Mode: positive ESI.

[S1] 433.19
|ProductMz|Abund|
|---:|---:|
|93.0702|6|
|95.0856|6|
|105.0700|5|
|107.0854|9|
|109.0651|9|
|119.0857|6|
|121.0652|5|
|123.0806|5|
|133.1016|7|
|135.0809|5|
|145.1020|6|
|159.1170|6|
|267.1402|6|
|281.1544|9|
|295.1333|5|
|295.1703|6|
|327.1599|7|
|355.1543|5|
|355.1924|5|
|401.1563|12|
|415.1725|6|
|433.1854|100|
By mass alone: 159.1170 C12H15+, 135.0809 C9H11O+, 123.0806 C8H11O+, 121.0652 C8H9O+, 119.0857 C9H11+, 109.0651 C7H9O+, 107.0854 C8H11+, 105.0700 C8H9+, 95.0856 C7H11+, 93.0702 C7H9+. RT = 473 s

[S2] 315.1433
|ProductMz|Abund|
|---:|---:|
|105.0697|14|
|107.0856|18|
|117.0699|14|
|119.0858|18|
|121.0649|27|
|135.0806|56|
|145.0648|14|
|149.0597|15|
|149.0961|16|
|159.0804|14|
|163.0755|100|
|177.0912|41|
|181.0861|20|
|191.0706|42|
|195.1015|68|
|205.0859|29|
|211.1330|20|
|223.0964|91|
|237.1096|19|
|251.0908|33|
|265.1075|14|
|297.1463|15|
By mass alone: 149.0961 C10H13O+, 135.0806 C9H11O+, 121.0649 C8H9O+, 119.0858 C9H11+, 117.0699 C9H9+, 107.0856 C8H11+, 105.0697 C8H9+. RT = 399 s

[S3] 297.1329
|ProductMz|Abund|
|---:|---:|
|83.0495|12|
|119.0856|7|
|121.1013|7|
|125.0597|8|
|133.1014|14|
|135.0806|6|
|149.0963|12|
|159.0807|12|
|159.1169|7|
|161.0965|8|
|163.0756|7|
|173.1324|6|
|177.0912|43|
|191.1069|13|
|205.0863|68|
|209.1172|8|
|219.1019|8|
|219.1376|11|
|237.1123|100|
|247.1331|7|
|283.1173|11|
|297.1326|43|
By mass alone: 159.1169 C12H15+, 149.0963 C10H13O+, 135.0806 C9H11O+, 125.0597 C7H9O2+, 121.1013 C9H13+, 119.0856 C9H11+, 83.0495 C5H7O+. RT = 449 s

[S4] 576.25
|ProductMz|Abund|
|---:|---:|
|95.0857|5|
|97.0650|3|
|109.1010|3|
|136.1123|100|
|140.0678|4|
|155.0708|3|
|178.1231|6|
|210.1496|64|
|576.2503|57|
By mass alone: 136.1123 C9H14N+, 95.0857 C7H11+. RT = 525 s

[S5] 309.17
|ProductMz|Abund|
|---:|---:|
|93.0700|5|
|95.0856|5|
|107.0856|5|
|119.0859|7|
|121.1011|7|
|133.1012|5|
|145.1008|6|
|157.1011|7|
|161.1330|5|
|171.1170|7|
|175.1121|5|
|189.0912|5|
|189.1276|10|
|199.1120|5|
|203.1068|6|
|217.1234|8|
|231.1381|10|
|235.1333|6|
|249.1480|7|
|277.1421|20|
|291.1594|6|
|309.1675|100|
By mass alone: 161.1330 C12H17+, 121.1011 C9H13+, 119.0859 C9H11+, 107.0856 C8H11+, 95.0856 C7H11+, 93.0700 C7H9+. RT = 540 s

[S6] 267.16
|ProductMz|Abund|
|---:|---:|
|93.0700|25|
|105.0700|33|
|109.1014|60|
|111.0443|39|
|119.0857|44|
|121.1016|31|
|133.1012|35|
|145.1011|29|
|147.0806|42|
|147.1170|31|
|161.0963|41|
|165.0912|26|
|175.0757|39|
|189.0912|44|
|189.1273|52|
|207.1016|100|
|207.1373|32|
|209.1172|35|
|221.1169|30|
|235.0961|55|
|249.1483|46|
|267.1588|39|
By mass alone: 147.1170 C11H15+, 121.1016 C9H13+, 119.0857 C9H11+, 111.0443 C6H7O2+, 109.1014 C8H13+, 105.0700 C8H9+, 93.0700 C7H9+. RT = 406 s

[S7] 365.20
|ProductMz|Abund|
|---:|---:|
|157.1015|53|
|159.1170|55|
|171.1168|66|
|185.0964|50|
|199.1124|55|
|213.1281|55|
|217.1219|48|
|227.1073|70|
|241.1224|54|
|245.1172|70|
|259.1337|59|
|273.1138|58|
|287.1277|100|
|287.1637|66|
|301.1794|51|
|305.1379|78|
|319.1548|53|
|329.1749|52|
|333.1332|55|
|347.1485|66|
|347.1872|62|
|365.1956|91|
Reads as calcium adduct ion (CaC16H36NO3Cl+). Estimated probability 0.71. RT = 442 s

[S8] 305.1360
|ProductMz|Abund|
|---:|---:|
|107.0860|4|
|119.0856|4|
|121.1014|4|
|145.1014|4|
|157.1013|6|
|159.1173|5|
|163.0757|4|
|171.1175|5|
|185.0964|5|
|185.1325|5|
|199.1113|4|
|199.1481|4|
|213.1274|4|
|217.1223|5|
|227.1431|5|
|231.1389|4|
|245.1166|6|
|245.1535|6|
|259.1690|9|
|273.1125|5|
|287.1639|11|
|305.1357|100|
By mass alone: 159.1173 C12H15+, 121.1014 C9H13+, 119.0856 C9H11+, 107.0860 C8H11+. RT = 517 s

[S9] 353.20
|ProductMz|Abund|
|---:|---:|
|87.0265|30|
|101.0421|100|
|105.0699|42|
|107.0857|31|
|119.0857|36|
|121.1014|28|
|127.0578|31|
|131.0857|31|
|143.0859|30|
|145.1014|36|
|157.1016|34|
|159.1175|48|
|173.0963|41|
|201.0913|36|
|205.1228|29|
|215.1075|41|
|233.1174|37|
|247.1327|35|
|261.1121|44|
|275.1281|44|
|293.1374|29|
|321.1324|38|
By mass alone: 159.1175 C12H15+, 143.0859 C11H11+, 131.0857 C10H11+, 121.1014 C9H13+, 119.0857 C9H11+, 107.0857 C8H11+, 105.0699 C8H9+. RT = 469 s

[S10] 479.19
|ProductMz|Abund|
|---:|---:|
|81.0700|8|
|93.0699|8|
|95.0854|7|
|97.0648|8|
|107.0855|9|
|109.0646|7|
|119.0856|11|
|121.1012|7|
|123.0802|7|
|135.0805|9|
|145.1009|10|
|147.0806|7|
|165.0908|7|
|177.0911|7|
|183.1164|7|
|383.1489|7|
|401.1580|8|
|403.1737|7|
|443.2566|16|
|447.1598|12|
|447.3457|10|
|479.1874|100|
By mass alone: 135.0805 C9H11O+, 121.1012 C9H13+, 119.0856 C9H11+, 107.0855 C8H11+, 97.0648 C6H9O+, 95.0854 C7H11+, 93.0699 C7H9+, 81.0700 C6H9+. RT = 451 s

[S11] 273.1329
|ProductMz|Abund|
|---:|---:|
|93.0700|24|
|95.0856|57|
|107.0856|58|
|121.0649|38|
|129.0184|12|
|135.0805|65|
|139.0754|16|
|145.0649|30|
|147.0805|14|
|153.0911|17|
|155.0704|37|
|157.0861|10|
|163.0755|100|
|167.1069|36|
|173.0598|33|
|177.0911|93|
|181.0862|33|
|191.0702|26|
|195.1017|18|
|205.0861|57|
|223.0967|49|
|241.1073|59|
By mass alone: 155.0704 C8H11O3+, 135.0805 C9H11O+, 121.0649 C8H9O+, 107.0856 C8H11+, 95.0856 C7H11+, 93.0700 C7H9+. RT = 425 s

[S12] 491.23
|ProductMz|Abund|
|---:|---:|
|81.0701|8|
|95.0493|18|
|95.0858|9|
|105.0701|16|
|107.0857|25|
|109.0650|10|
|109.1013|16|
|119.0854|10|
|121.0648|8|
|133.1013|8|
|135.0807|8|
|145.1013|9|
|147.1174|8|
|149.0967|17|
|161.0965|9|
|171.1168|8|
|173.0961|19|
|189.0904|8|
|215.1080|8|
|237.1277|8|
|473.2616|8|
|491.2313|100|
By mass alone: 149.0967 C10H13O+, 147.1174 C11H15+, 135.0807 C9H11O+, 121.0648 C8H9O+, 119.0854 C9H11+, 109.1013 C8H13+, 109.0650 C7H9O+, 107.0857 C8H11+, 105.0701 C8H9+, 95.0858 C7H11+, 95.0493 C6H7O+, 81.0701 C6H9+. RT = 512 s

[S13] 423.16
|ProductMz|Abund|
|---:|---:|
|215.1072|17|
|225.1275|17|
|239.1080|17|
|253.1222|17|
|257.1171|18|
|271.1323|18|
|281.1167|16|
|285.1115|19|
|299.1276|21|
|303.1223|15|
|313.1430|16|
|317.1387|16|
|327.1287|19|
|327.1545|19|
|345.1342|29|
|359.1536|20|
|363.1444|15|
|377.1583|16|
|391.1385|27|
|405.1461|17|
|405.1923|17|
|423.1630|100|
Reads as calcium adduct ion (CaC16H33NO7S+). A better scan would help confirm this. Estimated probability 0.80. RT = 368 s

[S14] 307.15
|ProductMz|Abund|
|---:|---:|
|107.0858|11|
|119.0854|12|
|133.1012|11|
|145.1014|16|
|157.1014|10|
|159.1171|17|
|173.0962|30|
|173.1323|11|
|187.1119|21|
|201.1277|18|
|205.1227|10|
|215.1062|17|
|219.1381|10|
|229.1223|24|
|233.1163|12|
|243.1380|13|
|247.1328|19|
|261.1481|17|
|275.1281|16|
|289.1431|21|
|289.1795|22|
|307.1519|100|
By mass alone: 119.0854 C9H11+, 107.0858 C8H11+. RT = 455 s

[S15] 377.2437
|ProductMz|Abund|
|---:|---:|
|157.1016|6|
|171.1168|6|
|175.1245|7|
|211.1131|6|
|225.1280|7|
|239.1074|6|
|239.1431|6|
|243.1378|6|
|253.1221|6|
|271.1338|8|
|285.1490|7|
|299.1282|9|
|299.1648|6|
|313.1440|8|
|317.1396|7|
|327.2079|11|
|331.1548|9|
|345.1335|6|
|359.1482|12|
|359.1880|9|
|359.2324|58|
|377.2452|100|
Unassigned. RT = 391 s

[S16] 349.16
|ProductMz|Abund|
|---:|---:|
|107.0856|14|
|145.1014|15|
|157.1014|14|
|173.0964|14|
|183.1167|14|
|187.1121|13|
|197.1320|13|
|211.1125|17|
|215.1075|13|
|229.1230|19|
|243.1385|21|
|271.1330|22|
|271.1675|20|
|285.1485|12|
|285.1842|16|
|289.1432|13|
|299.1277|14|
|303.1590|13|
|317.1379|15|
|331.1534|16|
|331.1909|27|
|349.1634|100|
Reads as calcium adduct ion (CaC14H31NO4S+). Estimated probability 0.54. RT = 489 s

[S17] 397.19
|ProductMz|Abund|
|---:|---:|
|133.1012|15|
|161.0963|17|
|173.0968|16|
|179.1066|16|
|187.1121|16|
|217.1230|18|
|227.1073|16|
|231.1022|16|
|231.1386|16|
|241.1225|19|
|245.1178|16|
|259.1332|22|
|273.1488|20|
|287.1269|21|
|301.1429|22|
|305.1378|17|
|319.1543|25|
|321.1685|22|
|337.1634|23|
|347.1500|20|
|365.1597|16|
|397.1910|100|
Reads as calcium adduct ion (CaC16H36NO5Cl+). Estimated probability 0.63. RT = 460 s

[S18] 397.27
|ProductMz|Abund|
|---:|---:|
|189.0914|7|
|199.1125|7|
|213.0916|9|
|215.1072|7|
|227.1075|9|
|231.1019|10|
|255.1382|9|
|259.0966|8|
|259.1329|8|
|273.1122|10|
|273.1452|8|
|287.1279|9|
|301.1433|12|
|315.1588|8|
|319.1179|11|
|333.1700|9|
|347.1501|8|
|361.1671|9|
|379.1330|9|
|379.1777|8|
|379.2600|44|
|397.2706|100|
Not annotated. RT = 348 s

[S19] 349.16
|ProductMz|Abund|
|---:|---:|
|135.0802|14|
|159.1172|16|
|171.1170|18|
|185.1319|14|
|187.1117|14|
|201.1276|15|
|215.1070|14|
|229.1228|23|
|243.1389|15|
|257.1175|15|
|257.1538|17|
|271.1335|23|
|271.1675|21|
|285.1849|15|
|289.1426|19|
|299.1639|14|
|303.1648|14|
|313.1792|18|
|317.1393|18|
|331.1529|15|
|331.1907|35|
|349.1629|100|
Reads as calcium adduct ion (CaC14H31NO4S+). Estimated probability 0.54. RT = 526 s

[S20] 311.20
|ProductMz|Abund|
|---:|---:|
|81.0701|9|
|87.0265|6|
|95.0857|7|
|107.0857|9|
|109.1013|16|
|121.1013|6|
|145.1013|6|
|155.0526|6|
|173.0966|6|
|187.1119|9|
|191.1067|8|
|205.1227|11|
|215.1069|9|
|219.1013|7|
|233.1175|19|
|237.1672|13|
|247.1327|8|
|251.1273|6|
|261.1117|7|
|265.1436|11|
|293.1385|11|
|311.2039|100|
By mass alone: 121.1013 C9H13+, 109.1013 C8H13+, 107.0857 C8H11+, 95.0857 C7H11+, 81.0701 C6H9+. RT = 379 s

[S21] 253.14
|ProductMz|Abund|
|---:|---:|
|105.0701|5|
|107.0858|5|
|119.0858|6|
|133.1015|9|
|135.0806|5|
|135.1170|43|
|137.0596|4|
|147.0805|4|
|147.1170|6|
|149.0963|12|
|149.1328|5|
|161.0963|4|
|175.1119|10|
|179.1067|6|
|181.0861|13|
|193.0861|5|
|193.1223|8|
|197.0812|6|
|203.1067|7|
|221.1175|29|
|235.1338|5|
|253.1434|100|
No confident match or formula. RT = 513 s

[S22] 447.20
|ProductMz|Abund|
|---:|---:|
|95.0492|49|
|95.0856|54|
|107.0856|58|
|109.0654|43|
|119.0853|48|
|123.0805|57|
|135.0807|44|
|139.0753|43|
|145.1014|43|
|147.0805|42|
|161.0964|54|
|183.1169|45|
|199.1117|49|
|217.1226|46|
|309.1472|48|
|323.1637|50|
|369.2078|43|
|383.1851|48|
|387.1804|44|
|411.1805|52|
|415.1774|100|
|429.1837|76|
By mass alone: 135.0807 C9H11O+, 123.0805 C8H11O+, 119.0853 C9H11+, 109.0654 C7H9O+, 107.0856 C8H11+, 95.0856 C7H11+, 95.0492 C6H7O+. RT = 464 s

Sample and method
Source given for the study: environmental samples
MS platform: Q Exactive
Extract: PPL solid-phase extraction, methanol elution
Latitude and longitude as deposited: 34.85 N, 121.48 W
Material: seawater dissolved organic matter
Method: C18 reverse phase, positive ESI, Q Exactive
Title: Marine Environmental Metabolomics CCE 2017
